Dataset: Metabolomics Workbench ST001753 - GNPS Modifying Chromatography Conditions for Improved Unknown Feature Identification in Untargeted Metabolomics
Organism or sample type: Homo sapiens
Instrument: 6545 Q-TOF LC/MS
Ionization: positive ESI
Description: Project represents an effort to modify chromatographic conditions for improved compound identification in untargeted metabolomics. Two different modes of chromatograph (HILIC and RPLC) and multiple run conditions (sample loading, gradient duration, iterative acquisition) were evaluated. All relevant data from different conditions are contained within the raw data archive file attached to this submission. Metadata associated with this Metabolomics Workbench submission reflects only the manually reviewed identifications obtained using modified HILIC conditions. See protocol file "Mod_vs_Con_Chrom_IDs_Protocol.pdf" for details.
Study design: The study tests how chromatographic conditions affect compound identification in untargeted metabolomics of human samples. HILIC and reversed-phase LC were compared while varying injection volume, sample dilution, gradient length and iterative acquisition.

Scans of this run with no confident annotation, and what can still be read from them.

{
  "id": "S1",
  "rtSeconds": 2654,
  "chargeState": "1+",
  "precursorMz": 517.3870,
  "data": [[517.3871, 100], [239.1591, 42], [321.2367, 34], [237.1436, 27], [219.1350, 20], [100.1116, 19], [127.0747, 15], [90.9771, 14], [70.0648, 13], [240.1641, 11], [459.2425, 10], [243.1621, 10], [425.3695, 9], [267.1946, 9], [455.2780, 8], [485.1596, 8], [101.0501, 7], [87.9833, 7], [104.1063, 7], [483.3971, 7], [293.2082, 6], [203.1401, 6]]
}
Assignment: Losses from the precursor: H2S to 483.3971. Fragments with one fitting formula: 104.1063 C5H14NO+, 100.1116 C6H14N+, 70.0648 C4H8N+.

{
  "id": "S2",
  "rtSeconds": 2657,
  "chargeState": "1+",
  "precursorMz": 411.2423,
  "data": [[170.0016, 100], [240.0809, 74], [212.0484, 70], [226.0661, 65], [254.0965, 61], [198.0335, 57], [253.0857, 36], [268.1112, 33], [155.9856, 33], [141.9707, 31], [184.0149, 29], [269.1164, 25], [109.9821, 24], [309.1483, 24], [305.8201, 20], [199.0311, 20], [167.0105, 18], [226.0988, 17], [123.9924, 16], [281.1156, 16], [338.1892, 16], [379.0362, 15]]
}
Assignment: Unassigned.

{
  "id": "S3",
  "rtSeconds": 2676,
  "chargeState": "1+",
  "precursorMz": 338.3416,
  "data": [[97.1013, 100, "C7H13+"], [83.0857, 95, "C6H11+"], [57.0704, 92, "C4H9+"], [69.0702, 88, "C5H9+"], [81.0699, 60, "C6H9+"], [71.0858, 56, "C5H11+"], [109.1012, 53, "C8H13+"], [95.0853, 51, "C7H11+"], [338.3391, 49, "C22H44NO+ precursor"], [111.1169, 44, "C8H15+"], [114.0911, 36, "C6H12NO+"], [55.0547, 35, "C4H7+"], [149.1320, 32, "C11H17+"], [100.0759, 31, "C5H10NO+"], [121.1016, 28, "C9H13+"], [135.1163, 28, "C10H15+"], [85.1015, 27, "C6H13+"], [97.0646, 26, "C6H9O+"], [303.3033, 26, "C22H39+ (loss of H2O + NH3)"], [111.0801, 19, "C7H11O+"], [93.0691, 18, "C7H9+"], [321.3141, 18, "C22H41O+ (loss of NH3)"]]
}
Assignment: Likely formula C22H43NO ([M+H]+, ion C22H44NO+). Class: Fatty Acyls. Estimated probability 0.93.

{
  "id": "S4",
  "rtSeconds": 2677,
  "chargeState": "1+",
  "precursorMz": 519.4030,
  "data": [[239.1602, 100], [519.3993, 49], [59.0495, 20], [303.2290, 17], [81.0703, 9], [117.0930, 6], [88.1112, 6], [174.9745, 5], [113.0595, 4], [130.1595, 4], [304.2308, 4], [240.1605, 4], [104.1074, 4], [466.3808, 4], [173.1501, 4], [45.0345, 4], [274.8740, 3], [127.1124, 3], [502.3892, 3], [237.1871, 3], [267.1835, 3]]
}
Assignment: Fragments with one fitting formula: 88.1112 C5H14N+, 81.0703 C6H9+, 59.0495 C3H7O+.

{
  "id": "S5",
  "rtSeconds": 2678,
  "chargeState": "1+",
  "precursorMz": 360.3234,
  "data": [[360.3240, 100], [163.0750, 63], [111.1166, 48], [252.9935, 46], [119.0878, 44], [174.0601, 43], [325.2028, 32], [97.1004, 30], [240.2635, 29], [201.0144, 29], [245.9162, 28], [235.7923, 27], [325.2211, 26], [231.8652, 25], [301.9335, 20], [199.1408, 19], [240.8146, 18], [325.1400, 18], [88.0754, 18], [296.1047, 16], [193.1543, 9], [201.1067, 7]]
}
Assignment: The ion is C22H43NNaO+. This ion alone may not settle the call. Much of the strong signal is not assigned to this ion.

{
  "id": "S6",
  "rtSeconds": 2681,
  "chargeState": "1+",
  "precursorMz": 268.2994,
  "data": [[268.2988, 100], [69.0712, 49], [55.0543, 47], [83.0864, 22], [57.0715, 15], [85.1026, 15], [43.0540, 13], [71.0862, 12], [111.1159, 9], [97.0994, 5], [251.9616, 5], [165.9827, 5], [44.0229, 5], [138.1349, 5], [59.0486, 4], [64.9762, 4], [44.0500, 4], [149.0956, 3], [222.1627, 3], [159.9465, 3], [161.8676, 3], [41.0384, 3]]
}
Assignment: Fragments with one fitting formula: 111.1159 C8H15+, 83.0864 C6H11+, 71.0862 C5H11+, 59.0486 C3H7O+, 55.0543 C4H7+, 44.0500 C2H6N+, 43.0540 C3H7+, 41.0384 C3H5+.

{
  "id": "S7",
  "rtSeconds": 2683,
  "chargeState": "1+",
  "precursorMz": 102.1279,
  "data": [[58.0654, 100, "C3H8N+ (loss of C3H8)"], [102.1277, 51, "C6H16N+ precursor"], [46.0653, 43, "C2H8N+ (loss of C4H8)"], [74.0966, 40, "C4H12N+ (loss of C2H4)"], [44.0501, 26, "C2H6N+ (loss of C4H10)"], [72.0811, 14, "C4H10N+ (loss of C2H6)"], [57.0695, 11, "C4H9+ (loss of C2H7N)"], [73.9383, 7], [46.0295, 6], [41.0383, 5, "C3H5+ (loss of C3H11N)"]]
}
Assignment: [M+H]+ of C6H15N; a weak lead is Triethylamine, CCN(CC)CC or something close to it. Class: Organonitrogen compounds. Estimated probability 0.50.
Structure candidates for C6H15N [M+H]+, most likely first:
  Triethylamine, CCN(CC)CC (0.48)
  not listed (0.52)

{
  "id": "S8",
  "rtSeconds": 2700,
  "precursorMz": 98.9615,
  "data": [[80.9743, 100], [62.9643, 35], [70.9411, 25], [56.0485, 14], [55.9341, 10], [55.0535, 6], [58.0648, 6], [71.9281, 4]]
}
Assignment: Reads as inorganic or metal-containing ion. Estimated probability 0.80.

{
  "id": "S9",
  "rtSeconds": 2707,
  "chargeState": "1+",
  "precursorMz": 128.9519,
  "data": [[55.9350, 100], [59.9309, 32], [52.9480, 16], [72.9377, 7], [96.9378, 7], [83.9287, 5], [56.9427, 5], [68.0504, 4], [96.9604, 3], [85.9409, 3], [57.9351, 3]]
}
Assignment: Reads as inorganic or metal-containing ion. Estimated probability 0.80.

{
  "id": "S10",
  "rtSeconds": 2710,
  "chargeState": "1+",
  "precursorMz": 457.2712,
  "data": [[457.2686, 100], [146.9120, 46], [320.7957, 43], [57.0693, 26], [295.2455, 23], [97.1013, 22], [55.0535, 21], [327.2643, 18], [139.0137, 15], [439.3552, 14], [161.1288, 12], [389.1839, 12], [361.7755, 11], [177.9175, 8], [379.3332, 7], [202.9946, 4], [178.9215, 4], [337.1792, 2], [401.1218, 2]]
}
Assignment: Fragments with one fitting formula: 97.1013 C7H13+, 57.0693 C4H9+, 55.0535 C4H7+.

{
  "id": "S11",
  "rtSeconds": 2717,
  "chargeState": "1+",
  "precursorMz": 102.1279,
  "data": [[58.0660, 100, "C3H8N+ (loss of C3H8)"], [74.0971, 61, "C4H12N+ (loss of C2H4)"], [46.0654, 54, "C2H8N+ (loss of C4H8)"], [102.1279, 49, "C6H16N+ precursor"], [44.0501, 22, "C2H6N+ (loss of C4H10)"], [72.0816, 21, "C4H10N+ (loss of C2H6)"], [41.0394, 14, "C3H5+ (loss of C3H11N)"], [73.9314, 9], [57.0689, 4]]
}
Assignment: [M+H]+ of C6H15N; a weak lead is Triethylamine, CCN(CC)CC or something close to it. Class: Organonitrogen compounds. Estimated probability 0.50.
Structure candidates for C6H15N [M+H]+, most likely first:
  Triethylamine, CCN(CC)CC (0.48)
  not listed (0.52)

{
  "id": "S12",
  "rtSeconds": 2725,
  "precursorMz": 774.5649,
  "data": [[756.5515, 100, "C42H79NO8P+ (loss of H2O)"], [184.0729, 75, "C5H15NO4P+"], [757.5551, 27], [774.5623, 5, "C42H81NO9P+ precursor"]]
}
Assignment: Likely formula C42H80NO9P ([M+H]+, ion C42H81NO9P+). Class: Glycerophospholipids. Estimated probability 0.79.

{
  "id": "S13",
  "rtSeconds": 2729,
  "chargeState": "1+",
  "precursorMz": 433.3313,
  "data": [[71.0859, 100, "C5H11+"], [85.1014, 68, "C6H13+"], [57.0703, 64, "C4H9+"], [149.0235, 39, "C8H5O3+"], [43.0550, 17, "C3H7+"]]
}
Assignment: Likely formula C27H44O4 ([M+H]+, ion C27H45O4+). Class: Benzene and substituted derivatives. Estimated probability 0.91.
Structure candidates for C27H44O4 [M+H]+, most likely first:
  CC(C)CCCCCCCOC(=O)c1ccccc1C(=O)OCCCCCCC(C)C (0.14)
  2-O-decyl 1-O-nonyl benzene-1,2-dicarboxylate, CCCCCCCCCCOC(=O)c1ccccc1C(=O)OCCCCCCCCC (0.09)
  not listed (0.77)

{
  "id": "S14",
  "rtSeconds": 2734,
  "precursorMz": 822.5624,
  "data": [[822.5588, 100, "C46H81NO9P+ precursor"], [804.5514, 65, "C46H79NO8P+ (loss of H2O)"], [184.0724, 47, "C5H15NO4P+"], [805.5547, 18], [763.4818, 12], [639.4899, 6], [185.0783, 3], [764.4860, 2], [86.0975, 2]]
}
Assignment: Probably PC 38:6;O, C46H80NO9P, as [M+H]+. Estimated probability 0.80.

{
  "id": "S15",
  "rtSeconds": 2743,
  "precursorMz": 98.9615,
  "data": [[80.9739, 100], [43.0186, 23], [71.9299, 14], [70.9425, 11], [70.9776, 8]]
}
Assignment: Reads as inorganic or metal-containing ion. Estimated probability 0.80.

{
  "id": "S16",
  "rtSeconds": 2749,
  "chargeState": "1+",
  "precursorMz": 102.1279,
  "data": [[74.0968, 100, "C4H12N+ (loss of C2H4)"], [58.0659, 83, "C3H8N+ (loss of C3H8)"], [102.1280, 61, "C6H16N+ precursor"], [46.0658, 59, "C2H8N+ (loss of C4H8)"], [44.0506, 19, "C2H6N+ (loss of C4H10)"], [72.0815, 17, "C4H10N+ (loss of C2H6)"], [41.0393, 11, "C3H5+ (loss of C3H11N)"], [57.0707, 11, "C4H9+ (loss of C2H7N)"], [56.0504, 8], [57.9342, 4], [73.9321, 4], [45.0520, 3]]
}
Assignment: [M+H]+ of C6H15N; a weak lead is Triethylamine, CCN(CC)CC or something close to it. Class: Organonitrogen compounds. Estimated probability 0.50.
Structure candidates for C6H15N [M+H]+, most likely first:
  Triethylamine, CCN(CC)CC (0.47)
  not listed (0.53)

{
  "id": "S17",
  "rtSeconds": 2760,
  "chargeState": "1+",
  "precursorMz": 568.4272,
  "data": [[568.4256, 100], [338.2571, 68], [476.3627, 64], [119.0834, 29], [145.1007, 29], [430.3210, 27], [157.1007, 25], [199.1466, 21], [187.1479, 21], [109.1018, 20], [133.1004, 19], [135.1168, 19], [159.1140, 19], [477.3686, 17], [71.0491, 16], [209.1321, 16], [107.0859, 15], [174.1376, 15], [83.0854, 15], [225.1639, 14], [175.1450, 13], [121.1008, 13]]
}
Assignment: Fragments with one fitting formula: 157.1007 C12H13+, 145.1007 C11H13+, 135.1168 C10H15+, 121.1008 C9H13+, 109.1018 C8H13+, 107.0859 C8H11+, 83.0854 C6H11+.

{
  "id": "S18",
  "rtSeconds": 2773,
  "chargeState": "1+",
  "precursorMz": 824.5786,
  "data": [[824.5767, 100, "C44H84NNaO9P+ precursor"], [765.5015, 15, "C41H75NaO9P+ (loss of C3H9N)"], [641.5113, 5], [86.0964, 4, "C5H12N+"], [806.5670, 3, "C44H82NNaO8P+ (loss of H2O)"], [766.5040, 3], [184.0725, 2], [807.5763, 1], [146.9818, 1]]
}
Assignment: Probably PC 36:2;O, C44H84NO9P, as [M+Na]+. This ion alone may not settle the call. Estimated probability 0.74.

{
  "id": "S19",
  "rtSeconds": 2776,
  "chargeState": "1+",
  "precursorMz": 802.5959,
  "data": [[784.5844, 100, "C44H83NO8P+ (loss of H2O)"], [184.0728, 59, "C5H15NO4P+"], [785.5845, 13], [802.5875, 9, "C44H85NO9P+ precursor"], [185.0775, 4], [388.1816, 3], [613.3396, 3]]
}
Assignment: Probably PC 36:2;O, C44H84NO9P, as [M+H]+. A better scan would help confirm this. Estimated probability 0.74.

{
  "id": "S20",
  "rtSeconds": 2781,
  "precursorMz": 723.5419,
  "data": [[723.5420, 100, "C39H77N2NaO6P+ precursor"], [664.4680, 26, "C36H68NNaO6P+ (loss of C3H9N)"], [540.4745, 8], [86.0966, 5, "C5H12N+"], [665.4701, 4], [146.9816, 1, "C2H5NaO4P+"]]
}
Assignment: A weak lead: SM 34:2;O2, C39H77N2O6P, [M+Na]+. Estimated probability 0.54.

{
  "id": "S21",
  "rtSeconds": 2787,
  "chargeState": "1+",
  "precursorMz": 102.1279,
  "data": [[58.0654, 100, "C3H8N+ (loss of C3H8)"], [102.1276, 74, "C6H16N+ precursor"], [74.0967, 37, "C4H12N+ (loss of C2H4)"], [46.0655, 34, "C2H8N+ (loss of C4H8)"], [44.0503, 32, "C2H6N+ (loss of C4H10)"], [72.0811, 16, "C4H10N+ (loss of C2H6)"], [57.0699, 15, "C4H9+ (loss of C2H7N)"], [73.9318, 5], [84.9375, 5], [43.0188, 4], [41.0393, 4, "C3H5+ (loss of C3H11N)"], [46.0294, 3], [73.9531, 3]]
}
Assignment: [M+H]+ of C6H15N; a weak lead is Triethylamine, CCN(CC)CC or something close to it. Class: Organonitrogen compounds. Estimated probability 0.50.
Structure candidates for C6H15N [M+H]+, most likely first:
  Triethylamine, CCN(CC)CC (0.47)
  not listed (0.53)

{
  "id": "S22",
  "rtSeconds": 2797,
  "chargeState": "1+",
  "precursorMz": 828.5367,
  "data": [[184.0728, 100, "C5H15NO4P+"], [810.5984, 92], [683.4486, 88], [388.1844, 55], [672.4180, 51, "C35H63NO9P+"], [559.3237, 44, "C25H52O11P+"], [828.5489, 41], [688.4157, 31, "C35H63NO10P+"], [643.4176, 31, "C31H64O11P+"], [500.3110, 24, "C26H47NO6P+"], [501.2579, 22, "C25H42O8P+"], [684.4536, 22], [304.0904, 22], [86.0959, 21, "C5H12N+"], [669.3702, 21, "C35H58O10P+"], [728.4447, 20, "C38H67NO10P+"], [628.3868, 19], [782.5331, 19, "C43H77NO9P+ (loss of CH2O2)"], [363.1017, 17], [585.3505, 15], [613.3463, 14, "C32H54O9P+"], [811.6055, 11]]
}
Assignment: Tentative composition C44H79NO11P+. Estimated probability 0.51.
Structure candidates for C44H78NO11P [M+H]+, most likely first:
  CCCCCC=CCC1C(=CC2OC2CCCC(=O)OC(COC(=O)CCCCCCCCCCCCCCC)COP(=O)([O-])OCC[N+](C)(C)C)C(=O)CC1O (0.45)
  not listed (0.55)
